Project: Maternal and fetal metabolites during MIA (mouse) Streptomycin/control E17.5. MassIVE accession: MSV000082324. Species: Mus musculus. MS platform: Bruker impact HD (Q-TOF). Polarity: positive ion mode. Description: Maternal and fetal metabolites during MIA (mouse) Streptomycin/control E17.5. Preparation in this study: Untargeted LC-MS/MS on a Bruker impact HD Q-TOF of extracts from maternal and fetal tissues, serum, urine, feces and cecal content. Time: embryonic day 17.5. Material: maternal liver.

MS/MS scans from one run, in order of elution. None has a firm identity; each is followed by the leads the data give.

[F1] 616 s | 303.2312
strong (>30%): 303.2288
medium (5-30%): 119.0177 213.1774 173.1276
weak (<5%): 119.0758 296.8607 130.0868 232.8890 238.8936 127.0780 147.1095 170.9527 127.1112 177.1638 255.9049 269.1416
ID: Ion formula C18H32NaO2+; adduct and structure open. Another ion of the same compound would help confirm this.

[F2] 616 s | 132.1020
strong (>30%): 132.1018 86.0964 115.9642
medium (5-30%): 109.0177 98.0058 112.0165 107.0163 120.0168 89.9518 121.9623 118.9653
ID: Likely formula C6H13NO2 ([M+H]+, ion C6H14NO2+).

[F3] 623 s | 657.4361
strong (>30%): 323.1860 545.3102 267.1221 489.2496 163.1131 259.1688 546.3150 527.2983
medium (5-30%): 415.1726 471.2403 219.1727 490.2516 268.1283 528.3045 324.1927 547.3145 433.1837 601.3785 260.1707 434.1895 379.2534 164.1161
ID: Fragments: 545.3102 C31H45O8+, 323.1860 C18H27O5+. Tentatively CC(C)(C)c1cc(CCC(=O)OCC(CO)(CO)COC(=O)CCc2cc(C(C)(C)C)c(O)c(C(C)(C)C)c2)cc(C(C)(C)C)c1O or a related isomer (C39H60O8, [M+H]+).
Possible structures for C39H60O8 [M+H]+ (probability): CC(C)(C)c1cc(CCC(=O)OCC(CO)(CO)COC(=O)CCc2cc(C(C)(C)C)c(O)c(C(C)(C)C)c2)cc(C(C)(C)C)c1O (36%) | CC(C)(C)c1cc(CCC(=O)OCC(C)(COC(=O)CCc2cc(C(C)(C)C)c(O)c(C(C)(C)C)c2)C(O)O)cc(C(C)(C)C)c1O (4%) | not listed (60%)

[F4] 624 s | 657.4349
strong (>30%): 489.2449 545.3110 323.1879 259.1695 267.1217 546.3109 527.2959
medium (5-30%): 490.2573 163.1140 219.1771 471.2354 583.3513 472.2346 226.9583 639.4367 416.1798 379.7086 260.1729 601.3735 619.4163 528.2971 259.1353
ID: Best ion formula, uncertain: C39H61O8+. A better scan would help confirm this.

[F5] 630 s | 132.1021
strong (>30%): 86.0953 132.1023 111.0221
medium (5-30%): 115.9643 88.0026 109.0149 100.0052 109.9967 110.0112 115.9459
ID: Likely formula C6H13NO2 ([M+H]+, ion C6H14NO2+).

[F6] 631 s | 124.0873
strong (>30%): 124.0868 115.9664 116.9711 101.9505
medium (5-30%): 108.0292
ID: Best ion formula, uncertain: C6H10N3+.

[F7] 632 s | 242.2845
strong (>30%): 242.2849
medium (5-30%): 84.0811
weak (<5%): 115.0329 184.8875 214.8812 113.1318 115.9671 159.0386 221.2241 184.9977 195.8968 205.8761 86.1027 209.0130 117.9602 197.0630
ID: Ion formula C16H36N+; adduct and structure open.

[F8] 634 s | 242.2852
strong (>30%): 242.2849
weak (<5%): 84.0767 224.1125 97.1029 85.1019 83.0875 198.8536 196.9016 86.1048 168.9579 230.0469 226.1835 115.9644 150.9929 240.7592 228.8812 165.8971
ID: Best ion formula, uncertain: C16H36N+.

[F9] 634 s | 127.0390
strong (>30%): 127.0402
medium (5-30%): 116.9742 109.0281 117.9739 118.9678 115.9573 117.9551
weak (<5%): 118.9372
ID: Best ion formula, uncertain: C6H7O3+.

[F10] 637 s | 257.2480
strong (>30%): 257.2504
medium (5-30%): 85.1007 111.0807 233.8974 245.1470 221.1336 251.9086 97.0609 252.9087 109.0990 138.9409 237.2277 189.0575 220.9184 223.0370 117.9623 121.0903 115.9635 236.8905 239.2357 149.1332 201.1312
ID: Fragments: 239.2357 C16H31O+, 111.0807 C7H11O+, 85.1007 C6H13+. Ion formula C16H33O2+; adduct and structure open.

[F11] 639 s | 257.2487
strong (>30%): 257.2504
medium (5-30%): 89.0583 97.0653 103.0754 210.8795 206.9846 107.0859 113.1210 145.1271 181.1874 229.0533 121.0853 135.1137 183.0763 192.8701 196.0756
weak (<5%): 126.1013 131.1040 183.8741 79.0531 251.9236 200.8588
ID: Fragments: 107.0859 C8H11+, 103.0754 C5H11O2+, 97.0653 C6H9O+, 79.0531 C6H7+. Likely formula C16H32O2 ([M+H]+, ion C16H33O2+).

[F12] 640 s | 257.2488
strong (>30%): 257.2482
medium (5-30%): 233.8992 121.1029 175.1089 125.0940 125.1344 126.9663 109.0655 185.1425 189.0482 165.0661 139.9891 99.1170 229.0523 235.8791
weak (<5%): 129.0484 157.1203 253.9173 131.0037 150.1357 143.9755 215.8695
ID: Best ion formula, uncertain: C16H33O2+. A better scan would help confirm this.

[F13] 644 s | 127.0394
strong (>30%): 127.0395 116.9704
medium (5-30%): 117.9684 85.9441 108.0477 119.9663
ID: Best ion formula, uncertain: C6H7O3+. A better scan would help confirm this.

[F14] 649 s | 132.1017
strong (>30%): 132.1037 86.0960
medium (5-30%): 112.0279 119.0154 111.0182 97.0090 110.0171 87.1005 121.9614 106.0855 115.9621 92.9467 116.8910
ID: Likely formula C6H13NO2 ([M+H]+, ion C6H14NO2+).

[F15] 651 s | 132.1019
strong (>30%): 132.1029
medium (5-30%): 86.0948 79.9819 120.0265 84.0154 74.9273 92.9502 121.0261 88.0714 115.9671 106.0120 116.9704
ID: Ion formula C6H14NO2+; adduct and structure open.
